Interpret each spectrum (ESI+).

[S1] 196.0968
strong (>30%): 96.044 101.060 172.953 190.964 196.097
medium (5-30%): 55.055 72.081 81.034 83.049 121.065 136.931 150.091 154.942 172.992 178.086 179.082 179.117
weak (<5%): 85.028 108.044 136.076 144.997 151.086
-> Composition C10H14NO3+; not identified further. Confidence 0.99. Observed at 0.4 min.
Fragment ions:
- m/z 196.097 C10H14NO3+ (precursor)
- m/z 178.086 C10H12NO2+
- m/z 150.091 C9H12NO+
- m/z 136.076 C8H10NO+
- m/z 121.065 C8H9O+
- m/z 108.044 C6H6NO+
- m/z 101.060 C5H9O2+
- m/z 96.044 C5H6NO+
- m/z 85.028 C4H5O2+
- m/z 83.049 C5H7O+
- m/z 81.034 C5H5O+
- m/z 72.081 C4H10N+
- m/z 55.055 C4H7+

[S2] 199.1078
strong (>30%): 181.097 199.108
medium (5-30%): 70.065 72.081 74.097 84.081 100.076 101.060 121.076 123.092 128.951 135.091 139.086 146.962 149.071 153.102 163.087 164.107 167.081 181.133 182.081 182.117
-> Likely formula C9H14N2O3 ([M+H]+, ion C9H15N2O3+). Confidence 0.72. Observed at 0.4 min.
Fragment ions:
- m/z 199.108 C9H15N2O3+ (precursor)
- m/z 182.081 C9H12NO3+
- m/z 181.097 C9H13N2O2+
- m/z 167.081 C8H11N2O2+
- m/z 163.087 C9H11N2O+
- m/z 153.102 C8H13N2O+
- m/z 149.071 C8H9N2O+
- m/z 139.086 C7H11N2O+
- m/z 135.091 C8H11N2+
- m/z 123.092 C7H11N2+
- m/z 121.076 C7H9N2+
- m/z 101.060 C5H9O2+
- m/z 100.076 C5H10NO+
- m/z 84.081 C5H10N+
- m/z 74.097 C4H12N+
- m/z 72.081 C4H10N+
- m/z 70.065 C4H8N+

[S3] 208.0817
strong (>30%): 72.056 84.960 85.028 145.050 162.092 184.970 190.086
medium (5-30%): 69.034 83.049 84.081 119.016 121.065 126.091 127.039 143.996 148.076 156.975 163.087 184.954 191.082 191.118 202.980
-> Best ion formula, uncertain: C7H14NO6+. Observed at 0.4 min.

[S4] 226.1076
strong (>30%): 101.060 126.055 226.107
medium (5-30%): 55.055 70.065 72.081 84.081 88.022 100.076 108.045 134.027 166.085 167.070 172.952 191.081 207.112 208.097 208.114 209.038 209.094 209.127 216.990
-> Best ion formula, uncertain: C11H16NO4+. Confidence 0.88. Observed at 0.4 min.
Fragment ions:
- m/z 226.107 C11H16NO4+ (precursor)
- m/z 208.097 C11H14NO3+
- m/z 167.070 C9H11O3+
- m/z 126.055 C6H8NO2+
- m/z 108.045 C6H6NO+
- m/z 101.060 C5H9O2+
- m/z 100.076 C5H10NO+
- m/z 84.081 C5H10N+
- m/z 72.081 C4H10N+
- m/z 70.065 C4H8N+
- m/z 55.055 C4H7+

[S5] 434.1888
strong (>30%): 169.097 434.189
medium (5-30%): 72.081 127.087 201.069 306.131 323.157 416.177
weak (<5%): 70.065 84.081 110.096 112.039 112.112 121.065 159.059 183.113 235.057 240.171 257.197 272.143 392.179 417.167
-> Likely formula C17H31N5O4S2 ([M+H]+, ion C17H32N5O4S2+). Class: Carboxylic acids and derivatives. Confidence 0.87. Observed at 0.4 min.
Fragment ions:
- m/z 434.189 C17H32N5O4S2+ (precursor)
- m/z 416.177 C17H30N5O3S2+
- m/z 392.179 C15H30N5O3S2+
- m/z 323.157 C12H27N4O2S2+
- m/z 306.131 C12H24N3O2S2+
- m/z 272.143 C12H22N3O2S+
- m/z 257.197 C12H25N4O2+
- m/z 240.171 C12H22N3O2+
- m/z 183.113 C9H15N2O2+
- m/z 169.097 C8H13N2O2+
- m/z 159.059 C6H11N2OS+
- m/z 127.087 C6H11N2O+
- m/z 121.065 C8H9O+
- m/z 112.112 C7H14N+
- m/z 112.039 C5H6NO2+
- m/z 110.096 C7H12N+
- m/z 84.081 C5H10N+
- m/z 72.081 C4H10N+
- m/z 70.065 C4H8N+

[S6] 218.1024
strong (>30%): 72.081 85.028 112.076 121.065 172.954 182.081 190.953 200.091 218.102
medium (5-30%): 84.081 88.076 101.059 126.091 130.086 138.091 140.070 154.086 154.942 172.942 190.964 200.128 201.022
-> Likely formula C9H15NO5 ([M+H]+, ion C9H16NO5+). Confidence 0.75. Observed at 0.4 min.
Fragment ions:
- m/z 218.102 C9H16NO5+ (precursor)
- m/z 200.091 C9H14NO4+
- m/z 182.081 C9H12NO3+
- m/z 154.086 C8H12NO2+
- m/z 140.070 C7H10NO2+
- m/z 138.091 C8H12NO+
- m/z 130.086 C6H12NO2+
- m/z 126.091 C7H12NO+
- m/z 121.065 C8H9O+
- m/z 112.076 C6H10NO+
- m/z 101.059 C5H9O2+
- m/z 88.076 C4H10NO+
- m/z 85.028 C4H5O2+
- m/z 84.081 C5H10N+
- m/z 72.081 C4H10N+

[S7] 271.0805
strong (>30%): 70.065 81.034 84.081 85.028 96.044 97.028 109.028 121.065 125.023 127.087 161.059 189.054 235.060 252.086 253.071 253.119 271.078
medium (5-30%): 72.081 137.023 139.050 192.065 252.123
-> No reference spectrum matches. No formula scored well. Losses from the precursor: 2 H2O to 235.060, C6H10O4 to 125.023, C6H10O5 to 109.028. Low-mass fragments fit 139.050 C6H7N2O2+, 125.023 C6H5O3+, 121.065 C8H9O+, 109.028 C6H5O2+, 97.028 C5H5O2+, 96.044 C5H6NO+, 85.028 C4H5O2+, 84.081 C5H10N+, 81.034 C5H5O+, 70.065 C4H8N+. Possible markers: 84.081 (lysine or pipecolate immonium), 70.065 (proline immonium). Observed at 0.4 min.

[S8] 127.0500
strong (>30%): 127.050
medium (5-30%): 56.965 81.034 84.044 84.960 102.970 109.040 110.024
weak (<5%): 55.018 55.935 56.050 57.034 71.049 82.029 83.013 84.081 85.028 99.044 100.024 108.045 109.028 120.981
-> [M+H]+ of C5H6N2O2; best candidate, uncertain: Thymine, Cc1cnc(O)nc1O. Observed at 0.4 min.

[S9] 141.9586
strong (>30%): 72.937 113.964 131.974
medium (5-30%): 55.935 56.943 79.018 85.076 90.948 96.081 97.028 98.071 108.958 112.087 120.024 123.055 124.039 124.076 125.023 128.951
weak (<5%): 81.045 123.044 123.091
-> Probably not a sample metabolite as such: iron adduct ion, FeC3H4NO2+. Confidence 0.97. Observed at 0.4 min.

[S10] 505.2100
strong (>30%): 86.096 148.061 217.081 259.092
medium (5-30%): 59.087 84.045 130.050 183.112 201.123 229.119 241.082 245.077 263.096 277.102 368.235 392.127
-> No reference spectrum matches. No formula scored well. Low-mass fragments fit 148.061 C5H10NO4+, 130.050 C5H8NO3+, 86.096 C5H12N+, 84.045 C4H6NO+. Possible markers: 86.096 (leucine or isoleucine immonium). Observed at 0.4 min.

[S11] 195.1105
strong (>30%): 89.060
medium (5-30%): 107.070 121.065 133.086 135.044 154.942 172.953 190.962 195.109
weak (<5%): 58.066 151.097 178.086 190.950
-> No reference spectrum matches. No formula scored well. Low-mass fragments fit 133.086 C6H13O3+, 89.060 C4H9O2+. Possible markers: 133.086 (polyethylene glycol unit), 89.060 (polyethylene glycol unit). Observed at 0.5 min.

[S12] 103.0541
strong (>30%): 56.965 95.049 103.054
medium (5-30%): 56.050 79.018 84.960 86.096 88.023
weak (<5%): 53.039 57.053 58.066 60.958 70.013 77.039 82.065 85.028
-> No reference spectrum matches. No formula scored well. Observed at 0.5 min.

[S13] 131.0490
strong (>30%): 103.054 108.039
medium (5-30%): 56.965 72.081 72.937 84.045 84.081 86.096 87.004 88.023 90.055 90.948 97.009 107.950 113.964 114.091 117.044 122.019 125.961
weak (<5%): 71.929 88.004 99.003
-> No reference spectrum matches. No formula scored well. Losses from the precursor: CO to 103.054. Low-mass fragments fit 103.054 C8H7+, 84.081 C5H10N+. Observed at 0.5 min.

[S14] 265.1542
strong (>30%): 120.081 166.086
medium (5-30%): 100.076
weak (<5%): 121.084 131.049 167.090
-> Tentatively 2-(5-aminopentanoylamino)-3-phenylpropanoic acid, NCCCCC(=O)NC(Cc1ccccc1)C(=O)O or a related isomer (C14H20N2O3, [M+H]+). Class: Carboxylic acids and derivatives. Confidence 0.52. Observed at 0.5 min.
Fragment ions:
- m/z 166.086 C9H12NO2+
- m/z 120.081 C8H10N+
- m/z 100.076 C5H10NO+
Chance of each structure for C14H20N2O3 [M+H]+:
- 24% 2-(5-aminopentanoylamino)-3-phenylpropanoic acid, NCCCCC(=O)NC(Cc1ccccc1)C(=O)O
- 11% 2-(4-aminopentanoylamino)-3-phenylpropanoic acid, CC(N)CCC(=O)NC(Cc1ccccc1)C(=O)O
- 4% 2-[(4-amino-2-methylbutanoyl)amino]-3-phenylpropanoic acid, CC(CCN)C(=O)NC(Cc1ccccc1)C(=O)O
- 61% something else

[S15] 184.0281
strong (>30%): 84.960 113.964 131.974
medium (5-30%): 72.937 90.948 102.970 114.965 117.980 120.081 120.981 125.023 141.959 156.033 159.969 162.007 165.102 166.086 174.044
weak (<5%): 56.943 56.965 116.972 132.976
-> Likely inorganic or metal-containing ion. Confidence 0.80. Observed at 0.5 min.

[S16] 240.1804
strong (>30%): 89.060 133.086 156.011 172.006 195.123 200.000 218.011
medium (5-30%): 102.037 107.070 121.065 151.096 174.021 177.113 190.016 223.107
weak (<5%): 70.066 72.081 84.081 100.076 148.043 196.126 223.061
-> Composition C10H26NO5+; not identified further. This scan alone may not settle the call. Some main peaks are unassigned, so the spectrum may be mixed. Observed at 0.5 min.

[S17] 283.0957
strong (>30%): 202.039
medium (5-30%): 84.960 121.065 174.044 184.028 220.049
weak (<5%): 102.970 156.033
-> Probably not a sample metabolite as such: calcium adduct ion, CaC11H19N2O4+. Confidence 0.77. Observed at 0.5 min.

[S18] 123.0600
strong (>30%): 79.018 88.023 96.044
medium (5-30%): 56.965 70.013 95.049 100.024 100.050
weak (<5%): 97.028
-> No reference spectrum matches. No formula scored well. Losses from the precursor: H2O + NH3 to 88.023. Observed at 0.5 min.

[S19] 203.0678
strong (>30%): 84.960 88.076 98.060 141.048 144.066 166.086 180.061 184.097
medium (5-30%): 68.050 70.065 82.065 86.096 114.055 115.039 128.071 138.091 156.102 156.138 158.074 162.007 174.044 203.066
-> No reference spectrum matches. No formula scored well. Low-mass fragments fit 144.066 C6H10NO3+, 128.071 C6H10NO2+, 115.039 C5H7O3+, 114.055 C5H8NO2+, 98.060 C5H8NO+, 88.076 C4H10NO+, 86.096 C5H12N+, 82.065 C5H8N+, 70.065 C4H8N+, 68.050 C4H6N+. Observed at 0.5 min.

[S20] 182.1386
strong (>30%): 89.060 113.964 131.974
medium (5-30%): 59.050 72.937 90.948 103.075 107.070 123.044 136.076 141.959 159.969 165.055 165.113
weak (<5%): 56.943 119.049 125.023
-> Likely formula C7H16O4 ([M+NH4]+, ion C7H20NO4+). Some main peaks are unassigned, so the spectrum may be mixed. Observed at 0.5 min.

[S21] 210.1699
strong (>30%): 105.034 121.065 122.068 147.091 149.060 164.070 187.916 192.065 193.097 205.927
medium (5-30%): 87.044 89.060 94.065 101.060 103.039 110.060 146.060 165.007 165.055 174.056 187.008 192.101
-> Best ion formula, uncertain: C9H24NO4+. The call may need more than this one scan. Some main peaks are unassigned, so the spectrum may be mixed. Observed at 0.5 min.

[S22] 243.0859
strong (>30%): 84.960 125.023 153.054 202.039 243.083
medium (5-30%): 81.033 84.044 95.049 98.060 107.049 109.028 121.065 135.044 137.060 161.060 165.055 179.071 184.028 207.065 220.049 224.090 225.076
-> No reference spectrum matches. No formula scored well. Losses from the precursor: H2O to 225.076, 2 H2O to 207.065, CH2O2 + H2O to 179.071. Low-mass fragments fit 137.060 C8H9O2+, 125.023 C6H5O3+, 121.065 C8H9O+, 109.028 C6H5O2+, 107.049 C7H7O+, 98.060 C5H8NO+, 95.049 C6H7O+, 84.044 C4H6NO+, 81.033 C5H5O+. Observed at 0.5 min.

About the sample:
Sample origin: Homo sapiens
MS platform: Q Exactive
Preparation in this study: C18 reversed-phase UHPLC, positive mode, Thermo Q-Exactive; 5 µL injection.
This injection: method: C18 reversed-phase, positive mode, Q Exactive; time: waking
Study: SEED - - part 1 Jan 2018
